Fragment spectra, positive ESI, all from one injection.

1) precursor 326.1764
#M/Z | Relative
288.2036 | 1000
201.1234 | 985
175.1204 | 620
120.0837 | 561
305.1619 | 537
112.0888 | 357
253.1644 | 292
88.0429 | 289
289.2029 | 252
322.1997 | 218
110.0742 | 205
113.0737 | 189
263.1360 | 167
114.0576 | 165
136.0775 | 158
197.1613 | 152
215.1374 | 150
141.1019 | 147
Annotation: Not annotated. Observed at 203 s.

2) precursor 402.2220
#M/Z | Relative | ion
173.1285 | 1000 | C8H17N2O2+
254.1631 | 459 | C13H22N2O3+•
129.1041 | 372 | 
237.1335 | 303 | C10H21O6+
203.1000 | 270 | 
185.1028 | 243 | 
187.1418 | 194 | 
302.1638 | 194 | C17H22N2O3+•
86.1001 | 177 | 
128.1087 | 155 | 
217.1530 | 144 | 
132.1038 | 139 | 
157.1385 | 131 | 
136.0756 | 127 | C8H10NO+
132.0804 | 126 | C9H10N+
120.0841 | 110 | 
243.1392 | 108 | C16H19O2+
157.0998 | 100 | 
Annotation: Ion formula probably C18H32N3O7+. Estimated probability 0.56. Observed at 203 s.

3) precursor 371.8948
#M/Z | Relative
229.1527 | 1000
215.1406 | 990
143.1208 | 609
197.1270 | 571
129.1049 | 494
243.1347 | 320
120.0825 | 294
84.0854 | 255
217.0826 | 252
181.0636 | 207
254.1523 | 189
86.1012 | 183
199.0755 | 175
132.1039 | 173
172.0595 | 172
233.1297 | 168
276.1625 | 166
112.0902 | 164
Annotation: No annotation. Observed at 203 s.

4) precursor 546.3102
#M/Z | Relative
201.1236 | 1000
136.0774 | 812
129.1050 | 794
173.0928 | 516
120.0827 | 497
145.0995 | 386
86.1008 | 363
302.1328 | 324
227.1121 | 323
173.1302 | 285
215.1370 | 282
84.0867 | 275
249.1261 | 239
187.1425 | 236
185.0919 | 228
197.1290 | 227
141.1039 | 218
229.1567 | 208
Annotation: By mass alone: 173.0928 C7H13N2O3+. Observed at 205 s.

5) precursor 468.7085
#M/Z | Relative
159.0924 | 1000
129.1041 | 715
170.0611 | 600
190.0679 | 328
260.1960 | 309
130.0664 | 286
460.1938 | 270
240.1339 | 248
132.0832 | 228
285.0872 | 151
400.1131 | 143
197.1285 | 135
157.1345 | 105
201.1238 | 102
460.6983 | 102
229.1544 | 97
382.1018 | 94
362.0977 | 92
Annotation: By mass alone: 159.0924 C10H11N2+, 157.1345 C8H17N2O+, 130.0664 C9H8N+. Commonly read as 159.0924 (tryptophan immonium), 130.0664 (indole methylene), though other structures fit. Observed at 209 s.

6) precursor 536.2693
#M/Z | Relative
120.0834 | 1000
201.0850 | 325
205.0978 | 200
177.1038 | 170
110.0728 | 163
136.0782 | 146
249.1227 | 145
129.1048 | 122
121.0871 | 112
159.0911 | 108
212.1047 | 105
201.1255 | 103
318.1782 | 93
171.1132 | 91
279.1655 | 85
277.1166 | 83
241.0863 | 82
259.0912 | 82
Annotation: Ion formula probably C25H38N5O8+. Observed at 209 s.

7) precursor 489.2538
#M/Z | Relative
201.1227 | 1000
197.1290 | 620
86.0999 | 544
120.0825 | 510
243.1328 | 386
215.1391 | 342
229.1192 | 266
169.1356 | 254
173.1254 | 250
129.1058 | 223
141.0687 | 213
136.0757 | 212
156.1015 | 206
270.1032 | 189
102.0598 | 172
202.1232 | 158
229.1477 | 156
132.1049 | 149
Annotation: Ion formula probably C21H37N4O9+. Observed at 210 s.

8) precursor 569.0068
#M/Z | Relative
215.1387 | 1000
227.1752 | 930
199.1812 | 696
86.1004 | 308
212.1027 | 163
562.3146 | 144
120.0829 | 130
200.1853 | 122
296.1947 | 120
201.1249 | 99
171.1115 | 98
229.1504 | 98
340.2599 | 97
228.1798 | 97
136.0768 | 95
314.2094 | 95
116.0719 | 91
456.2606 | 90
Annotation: By mass alone: 136.0768 C8H10NO+, 116.0719 C5H10NO2+. Observed at 211 s.

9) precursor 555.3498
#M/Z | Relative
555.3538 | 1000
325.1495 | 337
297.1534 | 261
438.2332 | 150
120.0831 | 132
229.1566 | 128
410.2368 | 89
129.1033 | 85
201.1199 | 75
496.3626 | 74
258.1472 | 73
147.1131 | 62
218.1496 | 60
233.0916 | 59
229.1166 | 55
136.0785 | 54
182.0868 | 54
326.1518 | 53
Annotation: By mass alone: 147.1131 C6H15N2O2+, 129.1033 C6H13N2O+. Observed at 211 s.

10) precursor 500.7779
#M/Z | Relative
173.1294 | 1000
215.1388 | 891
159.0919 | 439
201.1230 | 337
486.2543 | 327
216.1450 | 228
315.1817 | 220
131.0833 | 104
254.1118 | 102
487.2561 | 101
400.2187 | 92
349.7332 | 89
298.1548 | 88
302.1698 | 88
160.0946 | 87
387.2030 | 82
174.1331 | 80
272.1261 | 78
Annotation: By mass alone: 159.0919 C10H11N2+. Commonly read as 159.0919 (tryptophan immonium), though other structures fit. Observed at 212 s.

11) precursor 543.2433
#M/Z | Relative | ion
120.0832 | 1000 | 
249.1234 | 877 | C13H17N2O3+
267.1337 | 531 | C13H19N2O4+
166.0884 | 437 | 
277.1176 | 420 | 
229.1537 | 183 | 
378.1659 | 168 | C18H24N3O6+
360.1528 | 157 | C15H24N2O8+•
121.0863 | 136 | 
221.1281 | 129 | C12H17N2O2+
268.1329 | 128 | 
213.0883 | 114 | C9H13N2O4+
86.1026 | 110 | 
186.0905 | 108 | 
250.1266 | 97 | 
102.0586 | 83 | 
314.1471 | 82 | 
278.1196 | 76 | 
Annotation: Likely formula C27H34N4O8 ([M+H]+, ion C27H35N4O8+). Estimated probability 0.94. Observed at 214 s.
Ranked candidates for C27H34N4O8 [M+H]+: CC(O)C(NC(=O)C(CCC(=O)O)NC(=O)C(N)Cc1ccccc1)C(=O)NC(Cc1ccccc1)C(=O)O (in silico): 0.16; not listed: 0.84

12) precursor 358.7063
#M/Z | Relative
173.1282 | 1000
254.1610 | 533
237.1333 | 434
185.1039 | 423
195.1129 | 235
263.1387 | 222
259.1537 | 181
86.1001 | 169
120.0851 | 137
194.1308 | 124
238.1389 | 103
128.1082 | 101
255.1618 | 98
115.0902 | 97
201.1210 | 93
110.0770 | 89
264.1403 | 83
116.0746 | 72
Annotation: By mass alone: 128.1082 C7H14NO+. Observed at 214 s.

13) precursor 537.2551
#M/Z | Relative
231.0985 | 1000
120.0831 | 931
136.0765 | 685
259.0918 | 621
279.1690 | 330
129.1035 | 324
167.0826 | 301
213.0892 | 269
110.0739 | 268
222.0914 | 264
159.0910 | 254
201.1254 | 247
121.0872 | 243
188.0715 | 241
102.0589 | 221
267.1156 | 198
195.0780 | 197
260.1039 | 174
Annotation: By mass alone: 136.0765 C8H10NO+, 129.1035 C6H13N2O+. Commonly read as 136.0765 (tyrosine immonium), though other structures fit. Observed at 214 s.

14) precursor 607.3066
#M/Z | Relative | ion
177.1035 | 1000 | C10H13N2O+
201.0886 | 954 | 
185.1273 | 947 | 
242.1488 | 924 | C9H18N6O2+•
120.0823 | 883 | C8H10N+
263.1397 | 823 | C14H19N2O3+
157.1341 | 786 | C8H17N2O+
205.0985 | 616 | C11H13N2O2+
334.1389 | 537 | 
249.1219 | 470 | 
219.0957 | 395 | 
230.0759 | 287 | 
389.2185 | 276 | 
229.1170 | 274 | C8H15N5O3+•
518.2570 | 270 | 
277.1184 | 263 | 
86.1003 | 256 | 
361.2252 | 232 | 
Annotation: Likely formula C28H42N6O9 ([M+H]+, ion C28H43N6O9+). Estimated probability 0.74. Observed at 215 s.

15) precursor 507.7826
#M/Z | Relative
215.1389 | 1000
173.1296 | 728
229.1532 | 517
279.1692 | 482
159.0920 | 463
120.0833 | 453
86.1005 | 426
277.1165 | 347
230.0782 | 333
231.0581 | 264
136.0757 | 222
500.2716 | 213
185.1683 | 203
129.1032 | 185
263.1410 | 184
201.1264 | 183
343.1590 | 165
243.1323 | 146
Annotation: By mass alone: 159.0920 C10H11N2+, 129.1032 C6H13N2O+. Commonly read as 159.0920 (tryptophan immonium), though other structures fit. Observed at 215 s.

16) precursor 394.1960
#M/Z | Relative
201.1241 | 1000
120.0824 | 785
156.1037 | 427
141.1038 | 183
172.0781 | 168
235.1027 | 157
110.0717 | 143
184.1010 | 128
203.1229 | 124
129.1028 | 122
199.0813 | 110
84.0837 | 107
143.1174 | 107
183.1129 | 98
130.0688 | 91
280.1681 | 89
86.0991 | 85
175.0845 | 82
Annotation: Likely formula C19H27N3O6 ([M+H]+, ion C19H28N3O6+). Observed at 216 s.

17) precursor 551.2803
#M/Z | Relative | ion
201.1238 | 1000 | C9H17N2O3+
306.1433 | 231 | 
229.1151 | 161 | C5H17N4O6+
166.0873 | 142 | C9H12NO2+
369.1784 | 123 | C16H25N4O6+
120.0837 | 110 | 
289.1172 | 72 | 
243.1137 | 65 | C14H15N2O2+
254.1497 | 63 | 
202.1256 | 56 | 
331.1629 | 56 | C13H23N4O6+
187.1114 | 51 | 
141.1021 | 50 | C7H13N2O+
115.0900 | 50 | 
386.1995 | 48 | 
156.1012 | 46 | 
227.1027 | 38 | 
228.1367 | 37 | 
Annotation: Likely formula C25H38N6O8 ([M+H]+, ion C25H39N6O8+). Estimated probability 0.79. Observed at 218 s.

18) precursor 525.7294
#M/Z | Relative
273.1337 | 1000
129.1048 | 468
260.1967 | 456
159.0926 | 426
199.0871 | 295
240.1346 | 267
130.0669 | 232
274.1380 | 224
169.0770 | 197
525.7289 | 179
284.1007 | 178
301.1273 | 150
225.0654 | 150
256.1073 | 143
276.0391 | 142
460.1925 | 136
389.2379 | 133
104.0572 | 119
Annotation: By mass alone: 159.0926 C10H11N2+. Commonly read as 159.0926 (tryptophan immonium), though other structures fit. Observed at 219 s.

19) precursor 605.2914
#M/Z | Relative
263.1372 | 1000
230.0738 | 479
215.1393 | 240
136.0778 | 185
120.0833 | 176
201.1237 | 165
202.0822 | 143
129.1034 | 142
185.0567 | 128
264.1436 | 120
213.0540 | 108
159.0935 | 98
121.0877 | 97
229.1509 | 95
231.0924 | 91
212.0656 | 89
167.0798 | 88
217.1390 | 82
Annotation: By mass alone: 129.1034 C6H13N2O+. Observed at 219 s.

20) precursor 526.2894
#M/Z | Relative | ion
276.0410 | 1000 | 
143.0834 | 171 | 
161.0913 | 151 | 
120.0824 | 146 | 
116.0739 | 144 | 
326.2082 | 144 | C16H28N3O4+
86.1001 | 143 | 
129.1053 | 131 | 
201.1237 | 129 | C9H17N2O3+
189.0881 | 121 | C7H13N2O4+
136.0804 | 106 | 
211.1434 | 101 | 
285.1526 | 92 | 
506.2824 | 90 | 
143.1186 | 89 | C7H15N2O+
313.1512 | 86 | 
229.1160 | 79 | 
240.1381 | 76 | C16H18NO+
Annotation: Ion formula probably C29H40N3O6+. Estimated probability 0.57. Observed at 222 s.

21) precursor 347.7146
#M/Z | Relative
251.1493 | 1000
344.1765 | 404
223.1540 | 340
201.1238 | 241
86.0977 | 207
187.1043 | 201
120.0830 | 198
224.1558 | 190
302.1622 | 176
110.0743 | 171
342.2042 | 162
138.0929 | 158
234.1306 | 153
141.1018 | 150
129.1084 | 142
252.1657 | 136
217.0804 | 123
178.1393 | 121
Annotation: By mass alone: 138.0929 C8H12NO+, 86.0977 C5H12N+. Commonly read as 86.0977 (leucine or isoleucine immonium), though other structures fit. Observed at 222 s.

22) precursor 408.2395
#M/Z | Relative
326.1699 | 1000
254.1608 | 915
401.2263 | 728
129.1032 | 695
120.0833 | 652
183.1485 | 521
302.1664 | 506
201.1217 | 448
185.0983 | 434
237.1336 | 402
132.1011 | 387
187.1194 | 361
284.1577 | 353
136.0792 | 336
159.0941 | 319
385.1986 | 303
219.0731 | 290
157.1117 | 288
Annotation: By mass alone: 129.1032 C6H13N2O+. Observed at 222 s.

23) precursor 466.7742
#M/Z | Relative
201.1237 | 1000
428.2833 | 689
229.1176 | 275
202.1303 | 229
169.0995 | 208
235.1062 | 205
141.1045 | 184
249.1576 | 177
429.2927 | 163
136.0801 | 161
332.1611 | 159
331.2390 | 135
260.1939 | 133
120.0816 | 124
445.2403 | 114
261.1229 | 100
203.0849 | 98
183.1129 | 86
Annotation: By mass alone: 120.0816 C8H10N+. Observed at 223 s.

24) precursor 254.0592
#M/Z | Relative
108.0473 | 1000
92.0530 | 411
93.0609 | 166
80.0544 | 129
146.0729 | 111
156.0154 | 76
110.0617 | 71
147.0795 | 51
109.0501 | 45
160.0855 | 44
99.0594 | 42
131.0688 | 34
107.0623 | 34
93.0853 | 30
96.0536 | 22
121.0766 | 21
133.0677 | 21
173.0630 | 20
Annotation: Likely formula C10H11N3O3S ([M+H]+, ion C10H12N3O3S+). Observed at 223 s.

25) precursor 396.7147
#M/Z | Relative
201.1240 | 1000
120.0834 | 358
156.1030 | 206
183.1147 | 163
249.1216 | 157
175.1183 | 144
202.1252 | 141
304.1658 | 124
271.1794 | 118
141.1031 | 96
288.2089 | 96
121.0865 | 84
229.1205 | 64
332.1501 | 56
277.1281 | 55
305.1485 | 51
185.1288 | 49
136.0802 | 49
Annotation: By mass alone: 156.1030 C8H14NO2+, 141.1031 C7H13N2O+. Observed at 225 s.

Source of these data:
Source: Homo sapiens
Mass spectrometer: maXis
Clinical group: cystic fibrosis
Extract: ethyl acetate and methanol
Method: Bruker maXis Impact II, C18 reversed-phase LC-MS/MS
Material: sputum
Project: Longitudinal CF Sputum Samples
